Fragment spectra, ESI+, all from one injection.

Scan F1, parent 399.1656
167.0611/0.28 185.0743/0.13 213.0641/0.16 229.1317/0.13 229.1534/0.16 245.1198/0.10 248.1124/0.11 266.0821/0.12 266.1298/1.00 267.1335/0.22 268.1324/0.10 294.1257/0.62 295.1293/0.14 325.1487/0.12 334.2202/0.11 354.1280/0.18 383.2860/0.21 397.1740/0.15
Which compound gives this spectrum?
C20H23N4O5+; most likely C20H22N4O5 as [M+H]+. No structure assigned. A better scan would help confirm this. Confidence 0.88. Observed at 4.3 min.
Ranked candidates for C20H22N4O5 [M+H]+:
CC(C)C(NC(=O)c1cc2c(cn1)[nH]c1ccccc12)C(=O)NC(CO)C(=O)O (in silico) (0.18)
something else (0.82)
Annotated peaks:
294.1257: C17H16N3O2+
266.1298: C16H16N3O+
266.0821: C16H12NO3+
213.0641: C12H9N2O2+
167.0611: C11H7N2+

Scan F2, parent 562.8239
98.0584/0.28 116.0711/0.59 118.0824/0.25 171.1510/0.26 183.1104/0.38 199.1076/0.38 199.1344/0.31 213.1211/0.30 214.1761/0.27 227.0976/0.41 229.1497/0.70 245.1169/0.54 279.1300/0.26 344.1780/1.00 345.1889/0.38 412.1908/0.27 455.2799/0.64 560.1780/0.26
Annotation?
Small ions: 171.1510 C9H19N2O+, 116.0711 C5H10NO2+. No confident formula. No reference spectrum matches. Observed at 4.2 min.

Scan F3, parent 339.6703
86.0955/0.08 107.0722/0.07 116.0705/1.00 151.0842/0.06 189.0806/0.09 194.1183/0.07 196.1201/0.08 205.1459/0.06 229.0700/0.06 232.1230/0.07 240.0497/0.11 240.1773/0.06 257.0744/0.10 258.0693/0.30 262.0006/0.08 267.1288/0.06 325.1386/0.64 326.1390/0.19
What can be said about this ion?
Small ions: 116.0705 C5H10NO2+, 86.0955 C5H12N+. No confident formula. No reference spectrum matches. Observed at 4.0 min.

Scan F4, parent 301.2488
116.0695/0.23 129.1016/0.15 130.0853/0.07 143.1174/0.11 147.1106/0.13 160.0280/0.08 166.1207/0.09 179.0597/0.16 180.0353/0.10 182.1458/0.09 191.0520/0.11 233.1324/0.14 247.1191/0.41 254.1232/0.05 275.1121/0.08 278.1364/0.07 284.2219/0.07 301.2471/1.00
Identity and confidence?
Composition C16H33N2O3+; not identified further. A better scan would help confirm this. Observed at 3.9 min.

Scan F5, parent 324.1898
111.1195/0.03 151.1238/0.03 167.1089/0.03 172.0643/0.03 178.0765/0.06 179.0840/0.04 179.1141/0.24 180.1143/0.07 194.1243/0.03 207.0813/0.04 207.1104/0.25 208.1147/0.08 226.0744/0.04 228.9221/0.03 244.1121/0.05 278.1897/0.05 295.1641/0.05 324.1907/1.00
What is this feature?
Best ion formula, uncertain: C16H26N3O4+. A better scan would help confirm this. Confidence 0.71. Observed at 3.7 min.
Annotated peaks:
324.1907: C16H26N3O4+ precursor
295.1641: C15H23N2O4+
207.1104: C11H15N2O2+
179.0840: C14H11+
151.1238: C9H15N2+

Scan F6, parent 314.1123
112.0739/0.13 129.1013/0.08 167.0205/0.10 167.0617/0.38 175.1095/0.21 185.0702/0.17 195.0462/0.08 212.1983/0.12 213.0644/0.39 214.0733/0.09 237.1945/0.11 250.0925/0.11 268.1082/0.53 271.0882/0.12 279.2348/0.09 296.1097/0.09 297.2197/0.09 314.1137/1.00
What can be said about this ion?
C16H16N3O4+; most likely C16H15N3O4 as [M+H]+. No structure assigned. A better scan would help confirm this. Confidence 0.75. Observed at 4.0 min.
Annotated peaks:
314.1137: C16H16N3O4+ precursor
268.1082: C15H14N3O2+
213.0644: C12H9N2O2+
185.0702: C11H9N2O+
167.0617: C11H7N2+
112.0739: C6H10NO+

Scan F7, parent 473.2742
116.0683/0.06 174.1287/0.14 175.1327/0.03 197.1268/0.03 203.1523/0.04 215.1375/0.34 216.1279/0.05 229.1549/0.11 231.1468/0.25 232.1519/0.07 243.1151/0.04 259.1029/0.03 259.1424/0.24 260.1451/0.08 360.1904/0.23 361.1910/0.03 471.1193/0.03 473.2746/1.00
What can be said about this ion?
Best ion formula, uncertain: C25H37N4O5+. Confidence 0.78. Observed at 3.7 min.
Annotated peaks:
473.2746: C25H37N4O5+ precursor
360.1904: C19H26N3O4+
259.1029: C9H15N4O5+
229.1549: C11H21N2O3+
215.1375: C10H19N2O3+
197.1268: C10H17N2O2+
174.1287: C12H16N+

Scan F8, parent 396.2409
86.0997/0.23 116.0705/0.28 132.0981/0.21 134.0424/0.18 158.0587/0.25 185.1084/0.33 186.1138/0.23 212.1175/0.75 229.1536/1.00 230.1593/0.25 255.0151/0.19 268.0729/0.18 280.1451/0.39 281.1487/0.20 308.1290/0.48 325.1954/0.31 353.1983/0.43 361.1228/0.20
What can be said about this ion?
Small ions: 116.0705 C5H10NO2+. No confident formula. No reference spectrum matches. Observed at 4.1 min.

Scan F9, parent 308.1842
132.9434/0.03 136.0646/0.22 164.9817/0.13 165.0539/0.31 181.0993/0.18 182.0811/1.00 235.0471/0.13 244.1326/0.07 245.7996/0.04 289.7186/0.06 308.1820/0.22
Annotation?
[M+H]+ of C17H25NO4; best candidate, uncertain: Tyr-C8:0, CCCCCCCC(=O)NC(Cc1ccc(O)cc1)C(=O)O. A better scan would help confirm this. Confidence 0.52. Observed at 4.3 min.
Ranked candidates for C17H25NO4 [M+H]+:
Tyr-C8:0, CCCCCCCC(=O)NC(Cc1ccc(O)cc1)C(=O)O (0.52)
something else (0.48)
Annotated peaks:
308.1820: C17H26NO4+ precursor
244.1326: C15H18NO2+
182.0811: C9H12NO3+
181.0993: C14H13+
165.0539: C9H9O3+

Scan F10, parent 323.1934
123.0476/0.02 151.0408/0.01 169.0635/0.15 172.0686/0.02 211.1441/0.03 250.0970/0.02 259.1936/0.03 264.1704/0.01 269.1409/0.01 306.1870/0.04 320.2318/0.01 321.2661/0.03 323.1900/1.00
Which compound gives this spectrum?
C15H28N2NaO4+; most likely C15H28N2O4 as [M+Na]+. No structure assigned. Another ion of the same compound would help confirm this. Confidence 0.83. Observed at 4.3 min.

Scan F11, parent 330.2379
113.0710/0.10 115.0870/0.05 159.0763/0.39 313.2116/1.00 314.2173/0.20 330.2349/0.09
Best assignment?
Tentatively 5-(carbamoylamino)-2-(decanoylamino)pentanoic acid, CCCCCCCCCC(=O)NC(CCCNC(N)=O)C(=O)O or a related isomer (C16H31N3O4, [M+H]+). This structure is predicted, not taken from a compound database. Likely class: Carboxylic acids and derivatives. Confidence 0.77. Observed at 4.3 min.
Ranked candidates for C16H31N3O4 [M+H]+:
5-(carbamoylamino)-2-(decanoylamino)pentanoic acid, CCCCCCCCCC(=O)NC(CCCNC(N)=O)C(=O)O (in silico) (0.77)
something else (0.23)
Annotated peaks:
330.2349: C16H32N3O4+ precursor
313.2116: C16H29N2O4+
159.0763: C6H11N2O3+
115.0870: C5H11N2O+
113.0710: C5H9N2O+

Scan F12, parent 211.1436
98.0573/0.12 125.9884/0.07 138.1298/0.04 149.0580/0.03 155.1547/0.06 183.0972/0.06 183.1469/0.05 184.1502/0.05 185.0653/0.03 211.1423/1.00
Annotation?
Composition C11H19N2O2+; not identified further. A better scan would help confirm this. Observed at 4.1 min.

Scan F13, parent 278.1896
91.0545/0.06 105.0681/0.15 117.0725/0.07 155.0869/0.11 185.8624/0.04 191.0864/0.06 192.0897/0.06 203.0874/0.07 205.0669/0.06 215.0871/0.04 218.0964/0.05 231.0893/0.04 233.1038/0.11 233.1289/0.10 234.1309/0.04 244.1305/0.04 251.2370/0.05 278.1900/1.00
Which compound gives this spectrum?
Composition C20H24N+; not identified further. Observed at 4.1 min.

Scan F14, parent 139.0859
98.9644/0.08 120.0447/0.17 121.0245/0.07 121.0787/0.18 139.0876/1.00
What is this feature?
Best ion formula, uncertain: C7H11N2O+. Observed at 4.2 min.

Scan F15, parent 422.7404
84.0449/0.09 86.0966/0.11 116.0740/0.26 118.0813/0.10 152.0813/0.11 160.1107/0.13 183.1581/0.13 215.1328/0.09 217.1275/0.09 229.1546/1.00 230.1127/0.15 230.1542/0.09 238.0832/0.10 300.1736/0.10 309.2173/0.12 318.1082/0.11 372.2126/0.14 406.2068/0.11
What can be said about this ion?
Small ions: 86.0966 C5H12N+, 84.0449 C4H6NO+. No confident formula. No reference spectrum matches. Observed at 4.1 min.

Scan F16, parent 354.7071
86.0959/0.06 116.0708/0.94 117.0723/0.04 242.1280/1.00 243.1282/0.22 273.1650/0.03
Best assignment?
Small ions: 116.0708 C5H10NO2+, 86.0959 C5H12N+. No confident formula. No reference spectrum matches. Observed at 3.8 min.

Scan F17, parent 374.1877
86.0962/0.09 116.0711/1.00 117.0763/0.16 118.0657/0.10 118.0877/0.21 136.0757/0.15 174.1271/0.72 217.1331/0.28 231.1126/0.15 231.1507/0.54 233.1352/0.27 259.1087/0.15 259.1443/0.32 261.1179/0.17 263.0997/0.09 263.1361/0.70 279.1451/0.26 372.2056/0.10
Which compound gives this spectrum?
Small ions: 118.0877 C5H12NO2+, 116.0711 C5H10NO2+, 86.0962 C5H12N+. No confident formula. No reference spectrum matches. Observed at 3.8 min.

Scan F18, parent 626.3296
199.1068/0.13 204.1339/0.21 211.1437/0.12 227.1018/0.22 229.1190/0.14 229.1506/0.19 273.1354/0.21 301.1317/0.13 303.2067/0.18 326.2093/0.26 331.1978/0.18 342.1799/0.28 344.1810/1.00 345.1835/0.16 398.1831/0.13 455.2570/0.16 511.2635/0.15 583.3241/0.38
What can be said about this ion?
C31H44N7O7+; most likely C31H43N7O7 as [M+H]+. No structure assigned. Likely class: Carboxylic acids and derivatives. A better scan would help confirm this. Confidence 0.88. Observed at 4.2 min.
Annotated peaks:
583.3241: C30H43N6O6+
398.1831: C20H24N5O4+
211.1437: C11H19N2O2+
204.1339: C8H18N3O3+
199.1068: C9H15N2O3+

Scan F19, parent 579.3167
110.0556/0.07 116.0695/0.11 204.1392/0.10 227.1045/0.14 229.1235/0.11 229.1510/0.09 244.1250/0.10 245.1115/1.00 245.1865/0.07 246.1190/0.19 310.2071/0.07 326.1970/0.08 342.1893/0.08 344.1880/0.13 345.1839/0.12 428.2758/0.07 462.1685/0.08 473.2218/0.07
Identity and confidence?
Small ions: 116.0695 C5H10NO2+. No confident formula. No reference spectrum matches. Observed at 4.1 min.

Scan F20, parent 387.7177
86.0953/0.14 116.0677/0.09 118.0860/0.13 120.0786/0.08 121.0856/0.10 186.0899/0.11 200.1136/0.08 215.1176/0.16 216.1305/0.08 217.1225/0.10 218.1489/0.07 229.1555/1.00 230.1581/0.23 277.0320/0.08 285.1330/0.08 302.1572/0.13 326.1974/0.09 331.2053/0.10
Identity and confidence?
Small ions: 118.0860 C5H12NO2+, 86.0953 C5H12N+. No confident formula. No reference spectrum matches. Observed at 3.7 min.

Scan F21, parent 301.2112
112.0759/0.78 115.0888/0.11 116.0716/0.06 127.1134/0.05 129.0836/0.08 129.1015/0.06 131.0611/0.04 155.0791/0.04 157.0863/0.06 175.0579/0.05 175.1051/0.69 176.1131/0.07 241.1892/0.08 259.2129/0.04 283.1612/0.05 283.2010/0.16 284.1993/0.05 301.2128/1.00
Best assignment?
Best ion formula, uncertain: C15H29N2O4+. A better scan would help confirm this. Confidence 0.85. Observed at 3.7 min.
Annotated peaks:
301.2128: C15H29N2O4+ precursor
283.2010: C15H27N2O3+
241.1892: C13H25N2O2+
157.0863: C8H13O3+
131.0611: C8H7N2+
129.1015: C6H13N2O+
127.1134: C8H15O+
116.0716: C5H10NO2+
112.0759: C6H10NO+

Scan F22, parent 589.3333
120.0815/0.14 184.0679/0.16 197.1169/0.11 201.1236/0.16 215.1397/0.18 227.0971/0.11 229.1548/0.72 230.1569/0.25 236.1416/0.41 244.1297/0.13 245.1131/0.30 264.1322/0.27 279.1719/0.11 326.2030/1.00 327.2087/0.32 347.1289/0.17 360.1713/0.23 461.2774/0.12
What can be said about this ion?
C29H45N6O7+; most likely C29H44N6O7 as [M+H]+. No structure assigned. A better scan would help confirm this. Confidence 0.80. Observed at 3.9 min.
Annotated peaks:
461.2774: C24H37N4O5+
347.1289: C11H19N6O7+
326.2030: C11H28N5O6+
244.1297: C10H18N3O4+
229.1548: C11H21N2O3+
227.0971: C5H15N4O6+
215.1397: C10H19N2O3+
201.1236: C9H17N2O3+
197.1169: C11H17O3+
120.0815: C8H10N+

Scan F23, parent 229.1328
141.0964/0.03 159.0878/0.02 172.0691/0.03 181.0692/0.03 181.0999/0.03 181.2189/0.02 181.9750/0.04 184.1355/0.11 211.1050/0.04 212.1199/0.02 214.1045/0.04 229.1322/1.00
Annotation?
Best ion formula, uncertain: C14H17N2O+. A better scan would help confirm this. Observed at 4.1 min.

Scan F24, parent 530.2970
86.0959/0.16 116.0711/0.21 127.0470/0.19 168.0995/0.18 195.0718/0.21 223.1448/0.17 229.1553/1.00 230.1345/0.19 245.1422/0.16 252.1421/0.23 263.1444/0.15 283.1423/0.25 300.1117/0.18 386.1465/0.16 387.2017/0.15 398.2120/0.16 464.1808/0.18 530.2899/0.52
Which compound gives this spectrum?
Small ions: 116.0711 C5H10NO2+, 86.0959 C5H12N+. No confident formula. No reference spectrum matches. Observed at 4.3 min.

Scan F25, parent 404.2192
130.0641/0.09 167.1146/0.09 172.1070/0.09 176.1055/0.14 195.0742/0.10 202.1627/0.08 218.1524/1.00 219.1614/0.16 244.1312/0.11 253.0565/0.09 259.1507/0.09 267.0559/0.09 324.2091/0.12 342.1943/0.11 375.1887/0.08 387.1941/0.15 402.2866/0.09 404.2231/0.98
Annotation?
Losses from the precursor: NH3 to 387.1941. Candidate ion formulas, none certain: C18H34N3O5S+ 0.47; C21H30N3O5+ 0.19. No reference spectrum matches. Observed at 4.2 min.

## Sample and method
Organism or sample type: Staphylococcus epidermidis
MS platform: maXis
Preparation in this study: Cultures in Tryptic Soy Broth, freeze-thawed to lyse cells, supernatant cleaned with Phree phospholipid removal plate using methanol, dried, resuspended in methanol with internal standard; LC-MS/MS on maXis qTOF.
Material: bacterial culture supernatant extract
Medium: Tryptic Soy Broth
Extract: methanol
Setting: healthy human skin isolate
Title: Staphylococcus healthy skin isolates
